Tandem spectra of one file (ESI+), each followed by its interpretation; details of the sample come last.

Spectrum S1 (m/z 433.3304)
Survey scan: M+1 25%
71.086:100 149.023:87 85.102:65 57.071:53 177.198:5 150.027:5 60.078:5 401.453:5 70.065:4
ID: Ion C27H45O4+, likely [M+H]+ of C27H44O4; structure open. Likely class: Benzene and substituted derivatives. Confidence 0.92. tR 24.1 min. Energy setting: 30.
Possible structures for C27H44O4 [M+H]+ (probability): CC(C)CCCCCCCOC(=O)c1ccccc1C(=O)OCCCCCCC(C)C, p=14%; 2-O-decyl 1-O-nonyl benzene-1,2-dicarboxylate, CCCCCCCCCCOC(=O)c1ccccc1C(=O)OCCCCCCCCC, p=9%; other, p=77%
Peak formulas, by exact mass: 85.102 C6H13+; 71.086 C5H11+; 57.071 C4H9+

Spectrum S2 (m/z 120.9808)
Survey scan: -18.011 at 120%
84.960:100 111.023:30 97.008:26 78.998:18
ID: Likely inorganic or metal-containing ion. A better scan would help confirm this. Confidence 0.78. tR 24.3 min. Energy setting: 30.

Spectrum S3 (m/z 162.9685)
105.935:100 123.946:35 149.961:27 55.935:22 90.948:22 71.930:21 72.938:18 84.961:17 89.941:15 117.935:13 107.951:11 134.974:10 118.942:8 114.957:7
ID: Likely inorganic or metal-containing ion. Confidence 0.80. tR 24.2 min. Energy setting: 30.

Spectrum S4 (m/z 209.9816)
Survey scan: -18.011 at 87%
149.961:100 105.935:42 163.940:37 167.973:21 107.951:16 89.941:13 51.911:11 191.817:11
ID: Likely inorganic or metal-containing ion. Confidence 0.80. tR 24.3 min. Energy setting: 30.

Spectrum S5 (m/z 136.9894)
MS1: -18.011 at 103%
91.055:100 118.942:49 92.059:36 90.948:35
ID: Likely inorganic or metal-containing ion. A better scan would help confirm this. Confidence 0.78. tR 24.3 min. Energy setting: 30.

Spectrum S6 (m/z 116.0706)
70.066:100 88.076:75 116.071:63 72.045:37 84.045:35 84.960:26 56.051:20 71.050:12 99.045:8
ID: Ion C5H10NO2+, likely [M+H]+ of C5H9NO2; structure open. Confidence 0.77. tR 24.2 min. Energy setting: 30.
Peak formulas, by exact mass: 116.071 C5H10NO2+ (precursor); 99.045 C5H7O2+ loss of NH3; 88.076 C4H10NO+ loss of CO; 84.045 C4H6NO+ loss of CH4O; 72.045 C3H6NO+ loss of C2H4O; 71.050 C4H7O+ loss of CH3NO; 70.066 C4H8N+ loss of CH2O2; 56.051 C3H6N+ loss of C2H4O2

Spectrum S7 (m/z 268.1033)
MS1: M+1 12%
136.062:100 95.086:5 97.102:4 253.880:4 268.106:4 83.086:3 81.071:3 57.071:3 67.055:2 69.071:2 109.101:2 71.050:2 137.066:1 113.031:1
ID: Tentatively Adenosine, Nc1ncnc2c1ncn2C1OC(CO)C(O)C1O (C10H13N5O4, [M+H]+). Likely class: Purine nucleosides. Confidence 0.54. tR 24.1 min. Energy setting: 30.
Possible structures for C10H13N5O4 [M+H]+ (probability): Adenosine, Nc1ncnc2c1ncn2C1OC(CO)C(O)C1O, p=54%; other, p=46%
Peak formulas, by exact mass: 268.106 C10H14N5O4+ (precursor); 136.062 C5H6N5+; 95.086 C7H11+

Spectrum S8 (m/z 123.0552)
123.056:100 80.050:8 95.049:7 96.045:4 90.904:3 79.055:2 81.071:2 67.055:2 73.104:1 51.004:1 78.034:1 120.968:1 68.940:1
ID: Tentatively Nicotinamide, NC(=O)c1cccnc1 (C6H6N2O, [M+H]+). tR 24.1 min. Energy setting: 30.

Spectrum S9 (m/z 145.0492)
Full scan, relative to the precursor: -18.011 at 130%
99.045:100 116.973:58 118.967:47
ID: Composition C6H9O4+; not identified further. Possibly formed in the source. tR 24.2 min. Energy setting: 30.

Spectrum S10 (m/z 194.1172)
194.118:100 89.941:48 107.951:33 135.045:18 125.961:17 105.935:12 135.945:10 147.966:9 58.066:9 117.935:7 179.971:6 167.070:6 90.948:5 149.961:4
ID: Tentative composition C11H16NO2+. Some main peaks are unassigned, so the spectrum may be mixed. The spectrum may be mixed. tR 24.1 min. Energy setting: 30.

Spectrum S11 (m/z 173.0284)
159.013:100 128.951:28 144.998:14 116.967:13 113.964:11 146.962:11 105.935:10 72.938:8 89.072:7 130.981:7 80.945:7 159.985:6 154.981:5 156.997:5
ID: Likely inorganic or metal-containing ion. Confidence 0.80. tR 24.1 min. Energy setting: 30.

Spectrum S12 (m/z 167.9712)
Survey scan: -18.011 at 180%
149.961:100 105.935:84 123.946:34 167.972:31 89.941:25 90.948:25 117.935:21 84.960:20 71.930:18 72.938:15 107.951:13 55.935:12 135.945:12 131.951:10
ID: Likely inorganic or metal-containing ion. Confidence 0.80. tR 24.2 min. Energy setting: 30.

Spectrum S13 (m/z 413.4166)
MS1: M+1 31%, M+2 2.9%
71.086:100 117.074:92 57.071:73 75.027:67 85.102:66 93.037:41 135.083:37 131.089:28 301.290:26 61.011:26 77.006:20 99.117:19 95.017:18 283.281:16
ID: Low-mass fragments fit 99.117 C7H15+, 85.102 C6H13+, 71.086 C5H11+. tR 24.1 min. Energy setting: 30.

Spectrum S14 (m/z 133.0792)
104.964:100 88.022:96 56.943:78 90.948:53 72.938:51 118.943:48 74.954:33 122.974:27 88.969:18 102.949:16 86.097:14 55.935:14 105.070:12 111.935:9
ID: Likely inorganic or metal-containing ion. Confidence 0.80. The spectrum may be mixed. tR 24.3 min. Energy setting: 30.

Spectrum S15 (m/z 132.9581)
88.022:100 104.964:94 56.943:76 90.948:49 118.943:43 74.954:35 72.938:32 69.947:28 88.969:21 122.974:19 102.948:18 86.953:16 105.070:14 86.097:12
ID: Likely inorganic or metal-containing ion. Confidence 0.80. The spectrum may be mixed. tR 24.1 min. Energy setting: 30.

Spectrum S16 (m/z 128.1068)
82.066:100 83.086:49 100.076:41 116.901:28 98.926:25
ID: Tentatively N-Cyclohexylformamide, O=CNC1CCCCC1 (C7H13NO, [M+H]+). A better scan would help confirm this. Confidence 0.52. tR 24.1 min. Energy setting: 30.
Possible structures for C7H13NO [M+H]+ (probability): N-Cyclohexylformamide, O=CNC1CCCCC1, p=52%; other, p=48%
Peak formulas, by exact mass: 100.076 C5H10NO+ loss of C2H4; 83.086 C6H11+ loss of CH3NO; 82.066 C5H8N+ loss of C2H6O

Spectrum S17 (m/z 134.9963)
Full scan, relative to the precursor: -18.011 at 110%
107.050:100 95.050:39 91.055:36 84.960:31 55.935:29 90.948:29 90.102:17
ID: Unassigned. tR 24.1 min. Energy setting: 30.

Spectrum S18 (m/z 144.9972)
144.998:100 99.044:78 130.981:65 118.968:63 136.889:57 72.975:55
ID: Likely inorganic or metal-containing ion. Confidence 0.65. tR 24.2 min. Energy setting: 30.

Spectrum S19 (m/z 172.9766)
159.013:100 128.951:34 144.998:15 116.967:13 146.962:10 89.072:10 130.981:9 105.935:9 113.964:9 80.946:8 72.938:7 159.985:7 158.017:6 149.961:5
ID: Likely inorganic or metal-containing ion. Confidence 0.80. tR 24.1 min. Energy setting: 30.

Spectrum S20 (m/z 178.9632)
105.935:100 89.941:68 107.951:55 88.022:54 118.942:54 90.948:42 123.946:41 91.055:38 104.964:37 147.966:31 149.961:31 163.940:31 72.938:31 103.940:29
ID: Likely inorganic or metal-containing ion. Confidence 0.80. tR 24.2 min. Energy setting: 30.

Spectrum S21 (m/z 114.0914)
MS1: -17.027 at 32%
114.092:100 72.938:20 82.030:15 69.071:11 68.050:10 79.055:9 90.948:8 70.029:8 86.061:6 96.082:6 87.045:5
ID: Composition C6H12NO+; not identified further. Confidence 1.00. tR 24.1 min. Energy setting: 30.
Peak formulas, by exact mass: 114.092 C6H12NO+ (precursor); 96.082 C6H10N+ loss of H2O; 86.061 C4H8NO+ loss of C2H4; 79.055 C6H7+ loss of H2O + NH3; 70.029 C3H4NO+ loss of C3H8; 69.071 C5H9+ loss of CH3NO; 68.050 C4H6N+ loss of C2H6O

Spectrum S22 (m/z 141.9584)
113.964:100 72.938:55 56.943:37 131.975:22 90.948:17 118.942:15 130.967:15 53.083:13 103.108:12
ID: Likely inorganic or metal-containing ion. Confidence 0.80. tR 24.3 min. Energy setting: 30.

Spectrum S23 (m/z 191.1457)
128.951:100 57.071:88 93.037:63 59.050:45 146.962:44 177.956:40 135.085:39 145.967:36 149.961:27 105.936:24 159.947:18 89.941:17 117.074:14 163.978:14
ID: Precursor loses C4H8 to 135.085. tR 24.1 min. Energy setting: 30.

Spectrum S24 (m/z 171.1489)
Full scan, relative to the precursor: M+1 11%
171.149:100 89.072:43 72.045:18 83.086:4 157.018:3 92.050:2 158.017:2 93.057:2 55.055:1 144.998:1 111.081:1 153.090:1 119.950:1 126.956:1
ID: Tentatively 3-Cyclohexyl-1,1-dimethylurea, CN(C)C(=O)NC1CCCCC1 (C9H18N2O, [M+H]+). Confidence 0.65. tR 24.1 min. Energy setting: 30.
Possible structures for C9H18N2O [M+H]+ (probability): 3-Cyclohexyl-1,1-dimethylurea, CN(C)C(=O)NC1CCCCC1, p=65%; other, p=35%
Peak formulas, by exact mass: 171.149 C9H19N2O+ (precursor); 92.050 C6H6N+ loss of C3H13NO; 89.072 C3H9N2O+ loss of C6H10; 83.086 C6H11+ loss of C3H8N2O; 72.045 C3H6NO+ loss of C6H13N

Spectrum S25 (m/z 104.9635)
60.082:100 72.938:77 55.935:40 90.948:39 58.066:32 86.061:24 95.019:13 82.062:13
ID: Likely iron adduct ion: FeCH5O2+. Confidence 0.97. tR 24.2 min. Energy setting: 30.

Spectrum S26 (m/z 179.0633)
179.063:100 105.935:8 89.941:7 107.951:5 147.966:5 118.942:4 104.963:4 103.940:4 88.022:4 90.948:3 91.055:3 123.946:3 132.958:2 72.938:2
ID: Likely inorganic or metal-containing ion. Confidence 0.80. tR 24.3 min. Energy setting: 30.

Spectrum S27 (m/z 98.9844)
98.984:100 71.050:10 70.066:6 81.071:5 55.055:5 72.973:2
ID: No annotation. tR 24.0 min. Energy setting: 30.

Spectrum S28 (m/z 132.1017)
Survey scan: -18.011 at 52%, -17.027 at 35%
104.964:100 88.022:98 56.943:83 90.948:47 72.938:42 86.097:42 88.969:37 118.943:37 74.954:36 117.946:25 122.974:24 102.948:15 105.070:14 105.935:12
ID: Composition C6H14NO2+; not identified further. Some main peaks are unassigned, so the spectrum may be mixed. tR 24.3 min. Energy setting: 30.

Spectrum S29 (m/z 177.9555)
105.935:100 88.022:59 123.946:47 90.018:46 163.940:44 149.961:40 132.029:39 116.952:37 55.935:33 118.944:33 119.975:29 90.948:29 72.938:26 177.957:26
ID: Likely inorganic or metal-containing ion. Confidence 0.80. tR 24.1 min. Energy setting: 30.

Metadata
Organism or sample type: Homo sapiens
Mass spectrometer: Agilent 6545 QTOF
Preparation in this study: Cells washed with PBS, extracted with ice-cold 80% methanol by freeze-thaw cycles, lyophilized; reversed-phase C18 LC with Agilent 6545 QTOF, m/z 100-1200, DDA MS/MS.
Strain: MDA-MB-231
Genotype: KDM2B knockdown (shKDM2B)
Material: breast cancer cells
Extract: 80% methanol
Sample: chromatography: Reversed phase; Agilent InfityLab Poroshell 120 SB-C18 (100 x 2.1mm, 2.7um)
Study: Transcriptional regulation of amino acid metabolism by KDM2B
